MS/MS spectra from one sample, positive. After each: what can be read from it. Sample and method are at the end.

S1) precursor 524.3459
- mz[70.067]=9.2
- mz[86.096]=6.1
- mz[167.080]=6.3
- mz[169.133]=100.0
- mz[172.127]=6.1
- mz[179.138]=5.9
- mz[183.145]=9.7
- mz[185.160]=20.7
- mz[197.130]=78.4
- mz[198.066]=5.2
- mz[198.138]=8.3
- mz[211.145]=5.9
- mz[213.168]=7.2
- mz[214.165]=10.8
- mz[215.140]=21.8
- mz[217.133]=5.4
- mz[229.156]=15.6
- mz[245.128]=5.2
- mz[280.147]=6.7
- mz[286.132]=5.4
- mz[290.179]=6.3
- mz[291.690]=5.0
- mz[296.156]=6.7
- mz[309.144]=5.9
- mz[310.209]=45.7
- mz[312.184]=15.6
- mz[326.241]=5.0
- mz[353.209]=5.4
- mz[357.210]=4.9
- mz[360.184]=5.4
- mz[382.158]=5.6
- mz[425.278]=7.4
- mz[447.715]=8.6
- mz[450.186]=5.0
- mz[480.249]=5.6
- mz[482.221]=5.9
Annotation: Ion formula probably C26H46N5O6+. Confidence 0.61. Observed at 160 s.
Peaks: 70.067 C4H8N+ | 86.096 C5H12N+ | 169.133 C9H17N2O+ | 198.066 C11H8N3O+ | 211.145 C11H19N2O2+ | 214.165 C9H20N5O+ | 215.140 C10H19N2O3+ | 217.133 C13H17N2O+ | 229.156 C11H21N2O3+ | 245.128 C14H17N2O2+ | 290.179 C11H24N5O4+ | 296.156 C9H22N5O6+ | 309.144 C15H21N2O5+ | 357.210 C16H29N4O5+ | 360.184 C14H26N5O6+ | 425.278 C21H37N4O5+
Structure candidates for C26H45N5O6 [M+H]+, most likely first: 7% CC(C)CC(NC(=O)C(N)C(C)C)C(=O)N1CCCC1C(=O)NC(C(=O)N1CCCC1C(=O)O)C(C)C | 6% CC=C(NC(=O)C(NC(=O)C(NC(=O)C1CCCN1C(=O)C(N)C(C)C)C(C)CC)C(C)CC)C(=O)O (in silico) | 87% none of these

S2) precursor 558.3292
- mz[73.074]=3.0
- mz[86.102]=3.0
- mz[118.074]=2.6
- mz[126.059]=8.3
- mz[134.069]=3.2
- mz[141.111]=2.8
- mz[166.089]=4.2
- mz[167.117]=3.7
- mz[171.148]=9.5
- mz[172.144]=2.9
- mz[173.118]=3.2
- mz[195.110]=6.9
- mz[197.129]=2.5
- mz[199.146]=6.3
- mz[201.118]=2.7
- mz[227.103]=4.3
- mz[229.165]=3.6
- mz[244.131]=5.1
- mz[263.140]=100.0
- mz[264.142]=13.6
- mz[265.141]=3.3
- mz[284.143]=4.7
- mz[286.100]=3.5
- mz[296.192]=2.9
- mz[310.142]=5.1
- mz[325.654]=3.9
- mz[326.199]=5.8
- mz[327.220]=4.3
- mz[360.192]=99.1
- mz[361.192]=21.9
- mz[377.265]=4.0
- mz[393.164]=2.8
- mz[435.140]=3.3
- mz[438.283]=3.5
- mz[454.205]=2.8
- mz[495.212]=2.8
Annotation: [M+H]+ of C29H43N5O6; probably CC(C)C(N)C(=O)NC(C(=O)N1CCCC1C(=O)N1CCCC1C(=O)NC(Cc1ccccc1)C(=O)O)C(C)C or a near isomer. Likely class: Polypeptides. Confidence 0.75. Observed at 163 s.
Peaks: 171.148 C9H19N2O+ | 195.110 C5H15N4O4+ | 227.103 C10H15N2O4+ | 263.140 C14H19N2O3+ | 284.143 C21H18N+ | 360.192 C19H26N3O4+
Structure candidates for C29H43N5O6 [M+H]+, most likely first: 75% CC(C)C(N)C(=O)NC(C(=O)N1CCCC1C(=O)N1CCCC1C(=O)NC(Cc1ccccc1)C(=O)O)C(C)C | 25% none of these

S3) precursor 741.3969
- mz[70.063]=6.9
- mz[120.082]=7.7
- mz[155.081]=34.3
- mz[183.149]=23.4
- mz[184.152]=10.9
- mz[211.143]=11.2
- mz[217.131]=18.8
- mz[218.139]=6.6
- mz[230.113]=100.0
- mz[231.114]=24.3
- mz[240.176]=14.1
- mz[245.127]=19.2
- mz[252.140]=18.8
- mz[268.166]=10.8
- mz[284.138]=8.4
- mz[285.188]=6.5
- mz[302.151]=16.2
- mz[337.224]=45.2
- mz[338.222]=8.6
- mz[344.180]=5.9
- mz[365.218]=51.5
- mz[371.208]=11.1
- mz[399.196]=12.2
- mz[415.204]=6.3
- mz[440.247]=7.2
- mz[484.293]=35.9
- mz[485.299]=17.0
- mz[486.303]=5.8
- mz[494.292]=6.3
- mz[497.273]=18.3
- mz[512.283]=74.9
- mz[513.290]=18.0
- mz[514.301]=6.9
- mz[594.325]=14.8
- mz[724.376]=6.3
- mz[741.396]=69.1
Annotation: [M+H]+ of C36H52N8O9; a weak lead is CCC(C)C(NC(=O)C1CCCN1C(=O)CNC(=O)C1CCCN1C(=O)C(N)Cc1ccccc1)C(=O)N1CCCC1C(=O)NC(CC(N)=O)C(=O)O or something close to it. Confidence 0.53. Observed at 165 s.
Peaks: 70.063 C4H8N+ | 120.082 C8H10N+ | 183.149 C10H19N2O+ | 285.188 C8H25N6O5+ | 741.396 C36H53N8O9+ (precursor)
Structure candidates for C36H52N8O9 [M+H]+, most likely first: 53% CCC(C)C(NC(=O)C1CCCN1C(=O)CNC(=O)C1CCCN1C(=O)C(N)Cc1ccccc1)C(=O)N1CCCC1C(=O)NC(CC(N)=O)C(=O)O | 3% CC(C)CC(NC(=O)C1CCCN1C(=O)CNC(=O)C1CCCN1C(=O)C(N)Cc1ccccc1)C(=O)N1CCCC1C(=O)NC(CC(N)=O)C(=O)O (in silico) | 44% none of these

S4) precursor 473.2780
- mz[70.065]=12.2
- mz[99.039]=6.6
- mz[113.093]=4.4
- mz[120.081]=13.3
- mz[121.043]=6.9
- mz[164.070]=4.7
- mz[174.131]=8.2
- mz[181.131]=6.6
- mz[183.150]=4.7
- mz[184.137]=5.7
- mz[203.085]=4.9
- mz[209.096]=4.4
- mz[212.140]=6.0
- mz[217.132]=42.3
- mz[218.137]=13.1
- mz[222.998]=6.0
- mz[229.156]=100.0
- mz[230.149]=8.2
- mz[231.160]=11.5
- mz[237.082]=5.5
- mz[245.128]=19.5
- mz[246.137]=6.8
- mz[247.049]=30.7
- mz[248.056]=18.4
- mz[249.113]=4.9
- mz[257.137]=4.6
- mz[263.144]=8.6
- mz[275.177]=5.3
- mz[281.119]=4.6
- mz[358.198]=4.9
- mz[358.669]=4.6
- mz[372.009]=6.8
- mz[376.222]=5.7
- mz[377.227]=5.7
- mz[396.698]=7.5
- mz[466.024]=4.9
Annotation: C25H37N4O5+; most likely C25H36N4O5 as [M+H]+. No structure assigned. Likely class: Polypeptides. This scan alone may not settle the call. Confidence 0.90. Observed at 171 s.
Peaks: 70.065 C4H8N+ | 120.081 C8H10N+ | 164.070 C9H10NO2+ | 181.131 C5H17N4O3+ | 183.150 C10H19N2O+ | 203.085 C16H11+ | 209.096 C15H13O+ | 212.140 C10H18N3O2+ | 230.149 C10H20N3O3+ | 245.128 C14H17N2O2+ | 248.056 C12H10NO5+ | 263.144 C19H19O+ | 281.119 C18H17O3+ | 358.198 C21H28NO4+ | 376.222 C20H30N3O4+
Structure candidates for C25H36N4O5 [M+H]+, most likely first: 15% CCC(C)C(NC(=O)C1CCCN1C(=O)C(Cc1ccccc1)NC(=O)C1CCCN1)C(=O)O (in silico) | 3% CC(C)CC(NC(=O)C1CCCN1C(=O)C(Cc1ccccc1)NC(=O)C1CCCN1)C(=O)O (in silico) | 82% none of these

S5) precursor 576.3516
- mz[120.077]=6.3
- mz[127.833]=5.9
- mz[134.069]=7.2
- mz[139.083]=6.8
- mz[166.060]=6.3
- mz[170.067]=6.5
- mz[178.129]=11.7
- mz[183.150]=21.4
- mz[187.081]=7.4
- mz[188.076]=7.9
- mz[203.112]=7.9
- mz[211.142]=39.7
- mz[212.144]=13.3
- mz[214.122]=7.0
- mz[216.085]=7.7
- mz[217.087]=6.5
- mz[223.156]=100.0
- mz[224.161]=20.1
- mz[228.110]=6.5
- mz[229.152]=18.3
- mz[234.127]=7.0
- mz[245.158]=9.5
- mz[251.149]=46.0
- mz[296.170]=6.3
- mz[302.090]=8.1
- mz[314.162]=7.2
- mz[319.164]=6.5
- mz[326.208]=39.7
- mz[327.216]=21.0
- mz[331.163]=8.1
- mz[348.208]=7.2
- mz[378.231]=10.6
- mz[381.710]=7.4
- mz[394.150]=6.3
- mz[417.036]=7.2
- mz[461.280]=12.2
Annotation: Ion formula probably C28H46N7O6+. Confidence 0.56. Observed at 172 s.
Peaks: 120.077 C3H10N3O2+ | 178.129 C5H16N5O2+ | 183.150 C10H19N2O+ | 188.076 C5H10N5O3+ | 214.122 C14H16NO+ | 228.110 C8H14N5O3+ | 229.152 C11H21N2O3+ | 234.127 C17H16N+ | 245.158 C10H21N4O3+ | 394.150 C15H20N7O6+ | 461.280 C24H37N4O5+
Structure candidates for C28H45N7O6 [M+H]+, most likely first: 9% CC(C)CC(N)C(=O)NC(Cc1cnc[nH]1)C(=O)N1CCCC1C(=O)NC(CC(C)C)C(=O)N1CCCC1C(=O)O (in silico) | 7% CC(C)CC(NC(=O)C1CCCN1C(=O)C(CC(C)C)NC(=O)C(N)Cc1cnc[nH]1)C(=O)N1CCCC1C(=O)O | 3% CCC(C)C(NC(=O)C1CCCN1C(=O)C(NC(=O)C(N)Cc1cnc[nH]1)C(C)CC)C(=O)N1CCCC1C(=O)O (in silico) | 81% none of these

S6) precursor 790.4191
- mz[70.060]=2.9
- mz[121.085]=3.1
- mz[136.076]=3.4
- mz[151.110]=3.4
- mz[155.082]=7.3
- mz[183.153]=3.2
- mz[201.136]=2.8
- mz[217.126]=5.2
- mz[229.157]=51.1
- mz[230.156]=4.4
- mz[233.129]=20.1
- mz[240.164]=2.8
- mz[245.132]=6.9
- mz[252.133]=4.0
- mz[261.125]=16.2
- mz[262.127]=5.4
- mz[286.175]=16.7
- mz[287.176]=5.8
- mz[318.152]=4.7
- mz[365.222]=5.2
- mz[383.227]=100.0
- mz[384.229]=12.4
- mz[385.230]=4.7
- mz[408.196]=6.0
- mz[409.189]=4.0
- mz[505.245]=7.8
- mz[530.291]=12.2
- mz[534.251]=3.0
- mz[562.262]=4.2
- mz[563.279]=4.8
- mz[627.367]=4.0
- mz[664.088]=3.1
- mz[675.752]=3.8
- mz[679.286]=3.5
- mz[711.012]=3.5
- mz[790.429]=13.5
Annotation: [M+H]+ of C41H55N7O9; a weak lead is CCC(C)C(NC(=O)C1CCCN1C(=O)CNC(=O)C1CCCN1C(=O)C(Cc1ccccc1)NC(=O)C1CCCN1C(=O)C(N)Cc1ccc(O)cc1)C(=O)O or something close to it. Confidence 0.70. Observed at 182 s.
Peaks: 155.082 C7H11N2O2+ | 230.156 C15H20NO+ | 233.129 C13H17N2O2+ | 245.132 C19H17+
Structure candidates for C41H55N7O9 [M+H]+, most likely first: 70% CCC(C)C(NC(=O)C1CCCN1C(=O)CNC(=O)C1CCCN1C(=O)C(Cc1ccccc1)NC(=O)C1CCCN1C(=O)C(N)Cc1ccc(O)cc1)C(=O)O | 30% none of these

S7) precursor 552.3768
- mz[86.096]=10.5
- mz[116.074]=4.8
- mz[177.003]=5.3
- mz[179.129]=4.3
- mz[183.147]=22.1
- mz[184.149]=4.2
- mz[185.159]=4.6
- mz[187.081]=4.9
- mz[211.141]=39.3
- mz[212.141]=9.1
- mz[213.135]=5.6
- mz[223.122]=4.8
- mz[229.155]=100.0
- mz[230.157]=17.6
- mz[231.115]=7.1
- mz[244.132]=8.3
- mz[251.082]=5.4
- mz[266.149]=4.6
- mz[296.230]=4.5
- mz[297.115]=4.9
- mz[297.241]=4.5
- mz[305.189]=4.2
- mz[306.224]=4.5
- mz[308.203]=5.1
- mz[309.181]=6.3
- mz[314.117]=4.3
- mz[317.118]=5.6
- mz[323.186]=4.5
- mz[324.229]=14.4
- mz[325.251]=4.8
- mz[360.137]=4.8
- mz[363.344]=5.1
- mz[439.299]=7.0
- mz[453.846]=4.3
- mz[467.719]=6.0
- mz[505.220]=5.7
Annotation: C28H50N5O6+; most likely C28H49N5O6 as [M+H]+. No structure assigned. Confidence 0.74. Observed at 184 s.
Peaks: 86.096 C5H12N+ | 187.081 C6H11N4O3+ | 211.141 C6H19N4O4+ | 213.135 C9H17N4O2+ | 223.122 C15H15N2+ | 229.155 C11H21N2O3+ | 251.082 C15H11N2O2+ | 297.241 C18H33O3+ | 305.189 C17H25N2O3+ | 306.224 C15H32NO5+ | 308.203 C14H30NO6+ | 309.181 C16H25N2O4+ | 323.186 C18H27O5+ | 324.229 C17H30N3O3+ | 363.344 C22H43N4+ | 439.299 C27H39N2O3+
Structure candidates for C28H49N5O6 [M+H]+, most likely first: 16% CCC(C)C(N)C(=O)N1CCCC1C(=O)NC(C(=O)N1CCCC1C(=O)NC(C(=O)O)C(C)CC)C(C)CC (in silico) | 84% none of these

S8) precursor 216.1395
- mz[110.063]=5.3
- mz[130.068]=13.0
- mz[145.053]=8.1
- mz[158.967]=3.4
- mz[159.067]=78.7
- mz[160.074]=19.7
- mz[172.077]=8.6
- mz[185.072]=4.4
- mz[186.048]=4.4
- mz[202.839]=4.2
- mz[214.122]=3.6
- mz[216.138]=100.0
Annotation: [M+H]+ of C14H17NO; best candidate, uncertain: Pseudane V, CCCCCc1cc(=O)c2ccccc2[nH]1. Likely class: Quinolines and derivatives. Confidence 0.53. Observed at 198 s.
Peaks: 172.077 C11H10NO+ | 216.138 C14H18NO+ (precursor)
Structure candidates for C14H17NO [M+H]+, most likely first: 53% Pseudane V, CCCCCc1cc(=O)c2ccccc2[nH]1 | 10% 2-isopentylquinoline-4-one, CC(C)CCc1cc(=O)c2ccccc2[nH]1 | 37% none of these

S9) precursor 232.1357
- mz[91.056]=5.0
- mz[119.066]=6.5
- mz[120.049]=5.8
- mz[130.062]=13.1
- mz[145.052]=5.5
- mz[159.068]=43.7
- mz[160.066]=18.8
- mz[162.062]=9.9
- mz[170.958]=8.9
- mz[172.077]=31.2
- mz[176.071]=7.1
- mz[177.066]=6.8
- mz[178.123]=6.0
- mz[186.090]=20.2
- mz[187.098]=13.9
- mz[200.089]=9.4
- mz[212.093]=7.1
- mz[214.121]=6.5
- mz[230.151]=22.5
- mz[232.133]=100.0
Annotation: C14H18NO2+; most likely C14H17NO2 as [M+H]+. No structure assigned. This scan alone may not settle the call. Confidence 0.80. Observed at 207 s.
Peaks: 91.056 C7H7+ | 172.077 C11H10NO+ | 176.071 C10H10NO2+ | 178.123 C11H16NO+ | 186.090 C12H12NO+ | 214.121 C14H16NO+ | 232.133 C14H18NO2+ (precursor)
Structure candidates for C14H17NO2 [M+H]+, most likely first: 36% 1-hydroxy-2-pentylquinolin-4-one, CCCCCc1cc(=O)c2ccccc2n1O | 64% none of these

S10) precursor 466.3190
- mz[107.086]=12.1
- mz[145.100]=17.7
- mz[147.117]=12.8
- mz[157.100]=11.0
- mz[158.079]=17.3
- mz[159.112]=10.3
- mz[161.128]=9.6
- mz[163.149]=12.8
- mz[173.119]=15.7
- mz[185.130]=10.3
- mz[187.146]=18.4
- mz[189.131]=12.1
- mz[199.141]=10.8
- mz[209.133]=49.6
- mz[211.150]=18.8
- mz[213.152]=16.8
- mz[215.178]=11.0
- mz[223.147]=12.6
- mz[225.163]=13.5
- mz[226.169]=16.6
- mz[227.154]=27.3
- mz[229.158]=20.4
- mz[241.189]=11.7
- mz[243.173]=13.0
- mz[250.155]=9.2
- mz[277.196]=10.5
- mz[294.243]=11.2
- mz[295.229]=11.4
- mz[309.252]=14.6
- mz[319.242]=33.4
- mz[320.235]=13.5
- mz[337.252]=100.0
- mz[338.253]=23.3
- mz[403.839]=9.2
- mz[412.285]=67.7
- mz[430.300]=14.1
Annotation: [M+H]+ of C26H43NO6; best candidate, uncertain: glycocholic acid, CC(CCC(=O)NCC(=O)O)C1CCC2C3C(O)CC4CC(O)CCC4(C)C3CC(O)C12C. Likely class: Steroids and steroid derivatives. Confidence 0.66. Observed at 215 s.
Peaks: 107.086 C8H11+ | 145.100 C11H13+ | 147.117 C11H15+ | 157.100 C12H13+ | 158.079 C7H12NO3+ | 163.149 C12H19+ | 209.133 C16H17+ | 211.150 C16H19+ | 215.178 C16H23+ | 223.147 C17H19+ | 225.163 C17H21+ | 229.158 C16H21O+ | 243.173 C17H23O+ | 294.243 C18H32NO2+ | 295.229 C18H31O3+ | 319.242 C24H31+ | 320.235 C23H30N+ | 337.252 C24H33O+ | 412.285 C26H38NO3+
Structure candidates for C26H43NO6 [M+H]+, most likely first: 66% glycocholic acid, CC(CCC(=O)NCC(=O)O)C1CCC2C3C(O)CC4CC(O)CCC4(C)C3CC(O)C12C | 10% CC(CCC(=O)NCC(=O)O)C1CCC2C3(O)CCC4CC(O)CCC4(C)C3CC(O)C12C | 24% none of these

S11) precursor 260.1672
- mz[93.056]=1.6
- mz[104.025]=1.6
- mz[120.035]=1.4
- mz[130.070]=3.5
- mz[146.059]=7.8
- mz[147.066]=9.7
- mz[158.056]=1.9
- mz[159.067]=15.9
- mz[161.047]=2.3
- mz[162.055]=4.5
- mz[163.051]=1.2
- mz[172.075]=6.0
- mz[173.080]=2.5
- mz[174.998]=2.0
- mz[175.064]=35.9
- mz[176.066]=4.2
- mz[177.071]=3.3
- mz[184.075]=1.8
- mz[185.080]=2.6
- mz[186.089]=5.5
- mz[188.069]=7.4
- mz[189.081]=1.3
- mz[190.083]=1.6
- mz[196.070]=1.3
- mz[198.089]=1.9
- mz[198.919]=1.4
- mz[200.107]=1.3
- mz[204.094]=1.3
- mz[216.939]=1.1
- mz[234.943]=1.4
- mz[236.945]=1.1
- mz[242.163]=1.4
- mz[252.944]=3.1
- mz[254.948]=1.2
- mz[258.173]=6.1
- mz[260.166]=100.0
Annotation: Reads as calcium adduct ion (CaC15H26N+). Confidence 0.53. Observed at 217 s.

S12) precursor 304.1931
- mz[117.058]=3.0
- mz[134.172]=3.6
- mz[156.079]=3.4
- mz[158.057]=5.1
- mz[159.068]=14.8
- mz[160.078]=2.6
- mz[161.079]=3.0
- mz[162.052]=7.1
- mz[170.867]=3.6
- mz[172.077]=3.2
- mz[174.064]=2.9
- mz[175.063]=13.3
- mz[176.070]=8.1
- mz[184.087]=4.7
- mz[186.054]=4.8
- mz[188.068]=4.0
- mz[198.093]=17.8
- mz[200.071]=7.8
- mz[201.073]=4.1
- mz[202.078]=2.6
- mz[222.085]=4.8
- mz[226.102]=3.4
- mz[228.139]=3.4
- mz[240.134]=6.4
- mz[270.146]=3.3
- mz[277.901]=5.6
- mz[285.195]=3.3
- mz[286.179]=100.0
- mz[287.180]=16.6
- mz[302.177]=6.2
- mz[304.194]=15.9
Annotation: Ion formula probably C18H26NO3+. Confidence 0.61. Observed at 243 s.
Peaks: 176.070 C10H10NO2+ | 286.179 C18H24NO2+ | 304.194 C18H26NO3+ (precursor)

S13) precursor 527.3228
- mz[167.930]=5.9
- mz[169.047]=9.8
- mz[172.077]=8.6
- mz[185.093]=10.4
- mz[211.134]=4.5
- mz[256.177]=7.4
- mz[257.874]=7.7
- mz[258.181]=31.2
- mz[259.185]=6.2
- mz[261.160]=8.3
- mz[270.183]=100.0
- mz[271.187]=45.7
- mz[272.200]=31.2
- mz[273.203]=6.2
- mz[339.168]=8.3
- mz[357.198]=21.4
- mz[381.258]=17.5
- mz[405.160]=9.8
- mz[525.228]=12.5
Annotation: [M+Na]+ of C26H48O9; a weak lead is Rha-C10-C10, CCCCCCCC(CC(=O)O)OC(=O)CC(CCCCCCC)OC1OC(C)C(O)C(O)C1O or something close to it. This scan alone may not settle the call. Confidence 0.68. Observed at 258 s.
Peaks: 169.047 C6H10NaO4+ | 211.134 C12H19O3+ | 339.168 C14H27O9+ | 381.258 C20H38NaO5+
Structure candidates for C26H48O9 [M+Na]+, most likely first: 33% Rha-C10-C10, CCCCCCCC(CC(=O)O)OC(=O)CC(CCCCCCC)OC1OC(C)C(O)C(O)C1O | 67% none of these

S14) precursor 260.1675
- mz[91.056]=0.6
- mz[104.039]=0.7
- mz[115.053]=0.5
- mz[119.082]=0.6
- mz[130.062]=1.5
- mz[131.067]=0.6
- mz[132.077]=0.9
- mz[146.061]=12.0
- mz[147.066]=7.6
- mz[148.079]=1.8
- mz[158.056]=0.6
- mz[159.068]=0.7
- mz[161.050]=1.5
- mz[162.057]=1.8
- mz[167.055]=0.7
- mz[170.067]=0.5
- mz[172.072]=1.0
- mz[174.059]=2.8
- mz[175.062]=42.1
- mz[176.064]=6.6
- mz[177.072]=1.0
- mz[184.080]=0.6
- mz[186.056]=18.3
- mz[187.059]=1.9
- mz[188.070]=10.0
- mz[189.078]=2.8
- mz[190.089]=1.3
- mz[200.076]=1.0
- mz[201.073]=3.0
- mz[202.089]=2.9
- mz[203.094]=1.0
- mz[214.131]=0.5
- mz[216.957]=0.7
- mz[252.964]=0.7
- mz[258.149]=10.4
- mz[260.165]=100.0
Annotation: C16H22NO2+; most likely C16H21NO2 as [M+H]+. No structure assigned. Confidence 0.77. Observed at 262 s.
Peaks: 146.061 C9H8NO+ | 188.070 C11H10NO2+ | 260.165 C16H22NO2+ (precursor)
Structure candidates for C16H21NO2 [M+H]+, most likely first: 38% 2-heptyl-3-hydroxy-4(1H)-Quinolone, CCCCCCCc1nc2ccccc2c(O)c1O | 62% none of these

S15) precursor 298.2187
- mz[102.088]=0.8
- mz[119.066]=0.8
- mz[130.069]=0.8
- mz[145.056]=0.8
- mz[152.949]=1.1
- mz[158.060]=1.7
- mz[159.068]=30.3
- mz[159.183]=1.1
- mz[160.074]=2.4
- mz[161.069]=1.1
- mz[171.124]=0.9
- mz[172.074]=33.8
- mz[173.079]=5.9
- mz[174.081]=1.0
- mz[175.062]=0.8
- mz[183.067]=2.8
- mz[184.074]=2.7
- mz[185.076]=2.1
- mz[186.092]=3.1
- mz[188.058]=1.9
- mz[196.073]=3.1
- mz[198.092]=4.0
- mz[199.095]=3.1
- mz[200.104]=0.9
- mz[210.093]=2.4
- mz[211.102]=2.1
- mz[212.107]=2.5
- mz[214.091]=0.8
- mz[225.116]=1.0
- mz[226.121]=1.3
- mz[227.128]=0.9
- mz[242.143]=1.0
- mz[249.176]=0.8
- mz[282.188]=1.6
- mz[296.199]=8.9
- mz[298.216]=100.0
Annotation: [M+H]+ of C20H27NO; a weak lead is CCCCCCCCC=CCc1cc(=O)c2ccccc2[nH]1 or something close to it. Likely class: Quinolines and derivatives. Confidence 0.50. Observed at 277 s.
Peaks: 158.060 C10H8NO+ | 172.074 C11H10NO+ | 184.074 C12H10NO+ | 186.092 C12H12NO+ | 198.092 C13H12NO+ | 212.107 C14H14NO+ | 282.188 C19H24NO+ | 298.216 C20H28NO+ (precursor)
Structure candidates for C20H27NO [M+H]+, most likely first: 50% CCCCCCCCC=CCc1cc(=O)c2ccccc2[nH]1 | 6% 2-[(E)-dec-1-enyl]-1-methylquinolin-4-one, CCCCCCCCC=Cc1cc(=O)c2ccccc2n1C | 4% 2-octyl-1-prop-1-enylquinolin-4-one, CC=Cn1c(CCCCCCCC)cc(=O)c2ccccc21 | 40% none of these

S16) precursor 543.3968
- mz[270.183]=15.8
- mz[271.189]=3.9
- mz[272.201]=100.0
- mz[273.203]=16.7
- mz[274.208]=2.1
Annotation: Ion formula probably C36H51N2O2+. Confidence 0.82. Observed at 277 s.
Peaks: 270.183 C18H24NO+ | 272.201 C18H26NO+

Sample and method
Organism: Pseudomonas aeruginosa
MS platform: microTOF LC
Preparation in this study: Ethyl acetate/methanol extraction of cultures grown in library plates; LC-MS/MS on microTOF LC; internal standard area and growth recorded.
Strain: PA14
Genotype: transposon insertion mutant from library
Extract: ethyl acetate/methanol
Data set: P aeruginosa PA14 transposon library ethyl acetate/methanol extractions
